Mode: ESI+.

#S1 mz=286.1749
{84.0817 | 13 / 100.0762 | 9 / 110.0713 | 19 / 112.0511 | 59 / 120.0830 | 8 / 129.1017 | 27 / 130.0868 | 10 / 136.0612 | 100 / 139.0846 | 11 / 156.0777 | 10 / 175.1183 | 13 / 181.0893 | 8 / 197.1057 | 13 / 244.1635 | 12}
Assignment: Losses from the precursor: C2H2O to 244.1635. Low-mass fragments fit 130.0868 C6H12NO2+, 100.0762 C5H10NO+. Retention time: 1.6 min.

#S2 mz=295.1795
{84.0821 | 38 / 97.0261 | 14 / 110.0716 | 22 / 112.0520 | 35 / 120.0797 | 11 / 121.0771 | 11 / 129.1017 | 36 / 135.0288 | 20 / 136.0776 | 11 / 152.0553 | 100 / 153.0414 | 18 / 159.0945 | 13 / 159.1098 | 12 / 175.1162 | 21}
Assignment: Not annotated. Retention time: 1.9 min.

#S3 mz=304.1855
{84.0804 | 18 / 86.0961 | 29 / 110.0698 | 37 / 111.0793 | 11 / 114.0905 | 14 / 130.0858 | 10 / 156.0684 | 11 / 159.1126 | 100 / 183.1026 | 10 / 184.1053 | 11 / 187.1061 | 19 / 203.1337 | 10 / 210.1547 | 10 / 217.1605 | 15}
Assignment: Low-mass fragments fit 86.0961 C5H12N+, 84.0804 C5H10N+. Formula candidates: C13H26N3O5+ 0.12. Retention time: 2.0 min.

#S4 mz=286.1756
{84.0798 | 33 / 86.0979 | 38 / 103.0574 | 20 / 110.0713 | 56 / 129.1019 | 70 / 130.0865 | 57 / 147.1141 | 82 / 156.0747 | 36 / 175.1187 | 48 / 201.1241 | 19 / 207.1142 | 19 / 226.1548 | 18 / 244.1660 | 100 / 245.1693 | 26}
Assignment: Losses from the precursor: C2H2O to 244.1660, C2H4O2 to 226.1548. Low-mass fragments fit 130.0865 C6H12NO2+, 84.0798 C5H10N+. Retention time: 2.3 min.

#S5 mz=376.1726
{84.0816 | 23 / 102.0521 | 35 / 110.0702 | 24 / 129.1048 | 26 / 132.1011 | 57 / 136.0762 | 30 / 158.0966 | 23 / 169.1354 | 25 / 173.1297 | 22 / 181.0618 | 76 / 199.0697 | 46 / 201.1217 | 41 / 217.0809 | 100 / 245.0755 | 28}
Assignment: Low-mass fragments fit 158.0966 C11H12N+, 136.0762 C8H10NO+, 84.0816 C5H10N+. Retention time: 2.3 min.

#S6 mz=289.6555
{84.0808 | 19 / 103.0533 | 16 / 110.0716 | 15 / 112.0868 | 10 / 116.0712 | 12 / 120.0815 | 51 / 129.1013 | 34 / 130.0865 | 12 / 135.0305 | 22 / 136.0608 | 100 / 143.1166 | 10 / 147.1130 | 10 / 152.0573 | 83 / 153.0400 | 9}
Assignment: Low-mass fragments fit 84.0808 C5H10N+. Retention time: 2.4 min.

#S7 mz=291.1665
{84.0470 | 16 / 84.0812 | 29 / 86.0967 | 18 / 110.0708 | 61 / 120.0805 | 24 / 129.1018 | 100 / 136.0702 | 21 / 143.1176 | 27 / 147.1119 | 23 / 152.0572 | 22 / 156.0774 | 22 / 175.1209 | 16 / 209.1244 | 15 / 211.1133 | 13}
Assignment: Low-mass fragments fit 147.1119 C6H15N2O2+, 120.0805 C8H10N+, 86.0967 C5H12N+, 84.0812 C5H10N+. Retention time: 2.4 min.

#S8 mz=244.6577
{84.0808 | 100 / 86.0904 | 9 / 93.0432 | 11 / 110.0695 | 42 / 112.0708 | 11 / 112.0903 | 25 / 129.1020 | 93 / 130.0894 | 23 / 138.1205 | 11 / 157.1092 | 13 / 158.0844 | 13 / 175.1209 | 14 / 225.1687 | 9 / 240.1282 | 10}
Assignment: Not annotated. Retention time: 2.4 min.

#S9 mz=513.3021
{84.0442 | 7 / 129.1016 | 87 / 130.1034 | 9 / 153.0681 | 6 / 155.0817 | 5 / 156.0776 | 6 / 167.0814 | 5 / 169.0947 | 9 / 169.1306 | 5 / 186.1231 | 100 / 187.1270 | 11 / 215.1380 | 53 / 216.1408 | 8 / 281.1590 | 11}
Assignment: C23H41N6O7+; most likely C23H40N6O7 as [M+H]+. No structure assigned. Retention time: 2.4 min.
Candidates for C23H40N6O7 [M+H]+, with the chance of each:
CC(=O)NC(C)C(=O)NCC(=O)NC(CCCCN)C(=O)N1CCCC1C(=O)NC(C(=O)O)C(C)C (in silico): 13%
something else: 87%
Assigned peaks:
84.0442: C4H6NO+
153.0681: C12H9+
155.0817: C7H11N2O2+
167.0814: C8H11N2O2+
186.1231: C8H16N3O2+
215.1380: C10H19N2O3+

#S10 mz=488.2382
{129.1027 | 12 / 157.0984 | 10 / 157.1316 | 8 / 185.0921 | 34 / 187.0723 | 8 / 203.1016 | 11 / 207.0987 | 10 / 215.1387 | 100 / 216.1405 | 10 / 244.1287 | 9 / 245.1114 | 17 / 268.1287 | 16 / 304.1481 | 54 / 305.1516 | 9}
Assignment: Formula candidates: C25H34N3O7+ 0.14. Retention time: 2.4 min.

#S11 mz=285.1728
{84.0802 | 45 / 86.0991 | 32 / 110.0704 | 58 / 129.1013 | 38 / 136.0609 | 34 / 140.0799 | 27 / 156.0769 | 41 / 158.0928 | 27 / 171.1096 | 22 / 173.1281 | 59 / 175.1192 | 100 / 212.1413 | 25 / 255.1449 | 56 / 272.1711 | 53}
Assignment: Low-mass fragments fit 84.0802 C5H10N+. Retention time: 2.5 min.

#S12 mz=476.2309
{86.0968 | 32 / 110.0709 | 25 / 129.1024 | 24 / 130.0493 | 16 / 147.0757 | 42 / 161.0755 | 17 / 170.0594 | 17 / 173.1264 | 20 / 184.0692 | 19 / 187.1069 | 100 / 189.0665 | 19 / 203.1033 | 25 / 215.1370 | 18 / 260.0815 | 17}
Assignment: Low-mass fragments fit 130.0493 C5H8NO3+, 86.0968 C5H12N+. Retention time: 2.5 min.

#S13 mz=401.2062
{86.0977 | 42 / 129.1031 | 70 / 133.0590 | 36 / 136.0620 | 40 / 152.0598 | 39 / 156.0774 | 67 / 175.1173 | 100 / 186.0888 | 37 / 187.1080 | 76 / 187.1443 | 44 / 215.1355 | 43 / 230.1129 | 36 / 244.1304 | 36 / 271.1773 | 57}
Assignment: Unassigned. Retention time: 2.5 min.

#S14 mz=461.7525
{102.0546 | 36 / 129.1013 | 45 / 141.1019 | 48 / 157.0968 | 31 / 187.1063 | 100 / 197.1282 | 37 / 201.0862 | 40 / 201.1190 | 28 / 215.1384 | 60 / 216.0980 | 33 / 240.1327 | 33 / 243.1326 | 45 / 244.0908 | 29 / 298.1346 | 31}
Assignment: Low-mass fragments fit 102.0546 C4H8NO2+. Retention time: 2.6 min.

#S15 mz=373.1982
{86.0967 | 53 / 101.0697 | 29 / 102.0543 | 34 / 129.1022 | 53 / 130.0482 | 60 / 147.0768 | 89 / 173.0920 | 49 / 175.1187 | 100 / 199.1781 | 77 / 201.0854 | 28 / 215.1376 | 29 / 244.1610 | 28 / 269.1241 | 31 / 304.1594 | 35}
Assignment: Low-mass fragments fit 102.0543 C4H8NO2+, 101.0697 C4H9N2O+, 86.0967 C5H12N+. Formula candidates: C18H25N6O3+ 0.08. Retention time: 2.6 min.

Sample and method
Sample origin: Mus musculus
Acquired on: maXis
Background: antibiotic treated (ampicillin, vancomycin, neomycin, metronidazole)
Material: duodenum
Health: healthy
Treatment: gavage of Tyrosocholic acid
Method: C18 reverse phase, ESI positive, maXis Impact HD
Extract: methanol-water (7:3)
Project: Antibiotic Mice All Tissue
Repository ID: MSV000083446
